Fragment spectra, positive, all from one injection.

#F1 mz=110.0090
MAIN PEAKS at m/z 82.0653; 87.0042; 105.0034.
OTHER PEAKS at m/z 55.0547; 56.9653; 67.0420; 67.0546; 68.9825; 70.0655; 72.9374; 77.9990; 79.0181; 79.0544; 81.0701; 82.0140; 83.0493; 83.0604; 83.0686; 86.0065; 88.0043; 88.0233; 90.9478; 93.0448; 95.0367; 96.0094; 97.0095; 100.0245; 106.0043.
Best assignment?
Reads as magnesium adduct ion (MgC3H4NO2+). Estimated probability 0.94. RT = 2.1 min

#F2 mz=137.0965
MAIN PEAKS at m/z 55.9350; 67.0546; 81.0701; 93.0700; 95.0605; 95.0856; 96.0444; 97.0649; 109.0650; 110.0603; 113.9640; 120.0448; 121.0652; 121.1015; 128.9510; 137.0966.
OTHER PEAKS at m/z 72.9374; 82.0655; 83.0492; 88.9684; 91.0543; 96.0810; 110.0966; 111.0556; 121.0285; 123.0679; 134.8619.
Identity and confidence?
Ion formula C9H13O+; adduct and structure open. This scan alone may not settle the call. RT = 2.1 min

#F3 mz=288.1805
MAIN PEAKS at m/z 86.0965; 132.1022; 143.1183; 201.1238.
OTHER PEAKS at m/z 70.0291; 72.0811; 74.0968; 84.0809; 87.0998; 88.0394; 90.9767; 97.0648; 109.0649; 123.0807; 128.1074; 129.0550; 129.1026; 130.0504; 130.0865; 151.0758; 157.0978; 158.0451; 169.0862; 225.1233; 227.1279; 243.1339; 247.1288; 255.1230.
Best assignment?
Ion C14H26NO5+, likely [M+H]+ of C14H25NO5; structure open. This scan alone may not settle the call. Estimated probability 0.78. RT = 2.1 min.
Peak formulas, by exact mass: 227.1279 = C12H19O4+; 169.0862 = C9H13O3+; 158.0451 = C6H8NO4+; 132.1022 = C6H14NO2+; 130.0504 = C5H8NO3+; 129.0550 = C6H9O3+; 109.0649 = C7H9O+; 97.0648 = C6H9O+; 88.0394 = C3H6NO2+; 86.0965 = C5H12N+; 84.0809 = C5H10N+; 74.0968 = C4H12N+; 72.0811 = C4H10N+; 70.0291 = C3H4NO+

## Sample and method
Sample origin: Mus musculus
Mass spectrometer: Q Exactive
Treatment: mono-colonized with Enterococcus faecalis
Material: feces
Data set: Mono-Colonized GF Reporter Mice
MassIVE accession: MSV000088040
